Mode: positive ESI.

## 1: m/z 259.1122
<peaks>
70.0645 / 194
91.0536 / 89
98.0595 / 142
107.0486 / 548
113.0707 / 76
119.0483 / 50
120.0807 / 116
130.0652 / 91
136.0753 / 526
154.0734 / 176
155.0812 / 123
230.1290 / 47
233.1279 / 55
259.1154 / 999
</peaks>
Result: By mass alone: 155.0812 C7H11N2O2+, 136.0753 C8H10NO+, 120.0807 C8H10N+, 113.0707 C5H9N2O+, 91.0536 C7H7+, 70.0645 C4H8N+. Often a marker: 136.0753 (tyrosine immonium), 120.0807 (phenylalanine immonium), 91.0536 (benzyl or tropylium); isomers are possible. Candidate ion formulas, none certain: C8H15N6O4+ 0.13. Eluted at 2.2 min.

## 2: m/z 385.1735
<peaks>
70.0645 / 156 = C4H8N+
215.1385 / 53 = C10H19N2O3+
267.1341 / 107 = C13H19N2O4+
385.1769 / 999 = C21H25N2O5+ (precursor)
</peaks>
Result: Tentative composition C21H25N2O5+. This scan alone may not settle the call. Eluted at 6.3 min.

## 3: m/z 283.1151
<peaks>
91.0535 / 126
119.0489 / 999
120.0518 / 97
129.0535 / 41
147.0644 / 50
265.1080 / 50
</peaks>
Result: Candidate ion formulas, none certain: C14H19O6+ 0.90. Top candidate: [M+H]+ of C14H18O6. Assuming C14H19O6+: main product ions: 147.0644 C6H11O4+, 129.0535 C6H9O3+, 119.0489 C8H7O+, 91.0535 C7H7+. Eluted at 9.2 min.

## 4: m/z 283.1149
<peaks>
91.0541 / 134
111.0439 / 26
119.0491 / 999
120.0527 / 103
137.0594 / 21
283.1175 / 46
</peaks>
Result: Candidate ion formulas, none certain: C14H19O6+ 0.80. Top candidate: [M+H]+ of C14H18O6. Assuming C14H19O6+: peaks explained: 119.0491 C8H7O+, 91.0541 C7H7+. Eluted at 8.5 min.

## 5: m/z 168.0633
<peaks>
83.0607 / 66
94.0641 / 49 = C6H8N+ (loss of C2H2O3)
109.0751 / 133
122.0595 / 103 = C7H8NO+ (loss of CH2O2)
126.0544 / 207 = C6H8NO2+ (loss of C2H2O)
137.0699 / 94
138.0785 / 237
150.0549 / 187 = C8H8NO2+ (loss of H2O)
168.0651 / 999 = C8H10NO3+ (precursor)
</peaks>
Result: C8H10NO3+; most likely C8H9NO3 as [M+H]+. No structure assigned. Eluted at 5.1 min.
Structure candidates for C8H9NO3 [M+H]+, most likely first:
- 2-acetyl-3-hydroxy-1-methylpyridin-4-one, CC(=O)c1c(O)c(=O)ccn1C, p=18%
- none of these, p=82%

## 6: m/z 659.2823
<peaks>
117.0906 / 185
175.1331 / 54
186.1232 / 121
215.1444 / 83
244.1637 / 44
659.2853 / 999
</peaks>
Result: Tentative composition C33H50NaO8P2+. Another ion of the same compound would help confirm this. Eluted at 15.9 min.

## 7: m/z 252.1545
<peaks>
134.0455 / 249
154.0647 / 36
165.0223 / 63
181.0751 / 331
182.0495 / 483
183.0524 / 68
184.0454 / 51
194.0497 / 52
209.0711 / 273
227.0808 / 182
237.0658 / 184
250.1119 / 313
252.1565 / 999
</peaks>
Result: Composition C12H23NNaO3+; not identified further. Another ion of the same compound would help confirm this. Much of the strong signal is not assigned to this ion. Eluted at 7.3 min.

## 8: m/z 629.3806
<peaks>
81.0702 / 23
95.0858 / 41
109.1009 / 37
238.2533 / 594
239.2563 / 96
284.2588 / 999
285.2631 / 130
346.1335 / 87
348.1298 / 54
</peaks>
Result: Unassigned. Eluted at 10.5 min.

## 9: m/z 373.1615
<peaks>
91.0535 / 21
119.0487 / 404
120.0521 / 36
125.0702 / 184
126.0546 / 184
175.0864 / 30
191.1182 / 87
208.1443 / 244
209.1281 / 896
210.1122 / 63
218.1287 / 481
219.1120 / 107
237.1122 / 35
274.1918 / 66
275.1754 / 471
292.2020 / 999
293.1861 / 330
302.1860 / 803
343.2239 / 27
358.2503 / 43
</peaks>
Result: Tentative composition C21H25O6+. This scan alone may not settle the call. Much of the strong signal is not assigned to this ion. Eluted at 9.5 min.

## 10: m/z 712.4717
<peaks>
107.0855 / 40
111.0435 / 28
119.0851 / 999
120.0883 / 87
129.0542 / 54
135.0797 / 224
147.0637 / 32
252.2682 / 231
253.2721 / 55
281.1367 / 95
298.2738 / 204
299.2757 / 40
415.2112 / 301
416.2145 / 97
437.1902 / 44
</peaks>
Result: By mass alone: 129.0542 C6H9O3+, 119.0851 C9H11+. Eluted at 11.0 min.

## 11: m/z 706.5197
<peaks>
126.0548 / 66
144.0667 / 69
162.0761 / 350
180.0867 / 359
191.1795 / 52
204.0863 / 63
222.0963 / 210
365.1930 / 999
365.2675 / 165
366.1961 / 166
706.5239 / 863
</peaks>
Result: Tentative composition C41H72NO8+. Eluted at 14.3 min.

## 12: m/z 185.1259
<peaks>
72.0440 / 82 = C3H6NO+
86.0960 / 620 = C5H12N+ (loss of C4H5NO2)
109.0747 / 97
112.1115 / 200 = C7H14N+ (loss of C2H3NO2)
114.0906 / 93 = C6H12NO+ (loss of C3H5NO)
121.0755 / 107 = C7H9N2+ (loss of C2H8O2)
132.0667 / 52
140.1067 / 222 = C8H14NO+ (loss of CH3NO)
155.1173 / 66 = C8H15N2O+ (loss of CH2O)
157.1328 / 205 = C8H17N2O+ (loss of CO)
165.1021 / 88
183.0922 / 101
183.1124 / 207
185.1281 / 999 = C9H17N2O2+ (precursor)
</peaks>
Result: C9H17N2O2+; most likely C9H16N2O2 as [M+H]+. No structure assigned. Class: Carboxylic acids and derivatives. Eluted at 1.1 min.
Structure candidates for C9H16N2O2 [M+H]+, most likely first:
- 3-methyl-6-(2-methylpropyl)piperazine-2,5-dione, CC(C)CC1NC(=O)C(C)NC1=O, p=26%
- 3-[(2S)-Butan-2-yl]-6-methylpiperazine-2,5-dione, CCC(C)C1NC(=O)C(C)NC1=O, p=9%
- none of these, p=65%

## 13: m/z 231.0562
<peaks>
86.0595 / 304
87.0440 / 37
88.0211 / 136 = C3H6NS+
104.0704 / 66
116.0490 / 56 = C8H6N+
127.1114 / 29
144.0441 / 999 = C9H6NO+ (loss of C3H5NS)
145.0478 / 80
231.0585 / 114 = C12H11N2OS+ (precursor)
</peaks>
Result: Tentatively 3-(4,5-dihydro-1,3-thiazole-2-carbonyl)-1H-indole, O=C(C1=NCCS1)c1c[nH]c2ccccc12 (C12H10N2OS, [M+H]+). Class: Indoles and derivatives. Eluted at 7.4 min.
Structure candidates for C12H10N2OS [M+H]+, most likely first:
- 3-(4,5-dihydro-1,3-thiazole-2-carbonyl)-1H-indole, O=C(C1=NCCS1)c1c[nH]c2ccccc12, p=54%
- none of these, p=46%

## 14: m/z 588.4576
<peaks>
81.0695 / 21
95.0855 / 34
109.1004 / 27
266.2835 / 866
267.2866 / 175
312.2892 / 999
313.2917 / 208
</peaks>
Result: Candidate ion formulas, none certain: C36H62NO5+ 0.74. Assuming C36H62NO5+: peaks explained: 312.2892 C19H38NO2+, 266.2835 C18H36N+. Eluted at 11.7 min.

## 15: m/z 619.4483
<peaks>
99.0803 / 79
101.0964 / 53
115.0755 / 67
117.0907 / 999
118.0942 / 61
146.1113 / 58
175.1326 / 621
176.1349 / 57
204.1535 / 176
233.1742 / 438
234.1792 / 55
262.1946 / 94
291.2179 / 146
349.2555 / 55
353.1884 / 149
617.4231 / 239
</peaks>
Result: By mass alone: 117.0907 C6H13O2+, 115.0755 C6H11O2+, 101.0964 C6H13O+, 99.0803 C6H11O+. Candidate ion formulas, none certain: C32H63N2O9+ 0.20. Eluted at 15.5 min.

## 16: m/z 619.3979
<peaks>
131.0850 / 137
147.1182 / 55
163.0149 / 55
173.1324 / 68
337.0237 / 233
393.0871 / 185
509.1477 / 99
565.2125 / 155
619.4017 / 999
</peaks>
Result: By mass alone: 173.1324 C13H17+, 131.0850 C10H11+. Eluted at 13.2 min.

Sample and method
Source: Burkholderia
Instrument: impact
Medium: LB
Extract: ethyl acetate
Genotype: wild type
Strain: Burkholderia cenocepacia K56-2
Time: 48 h
Title: Burkholderia trimethoprim LB
Tags: Burkholderia, Trimethoprim
Repository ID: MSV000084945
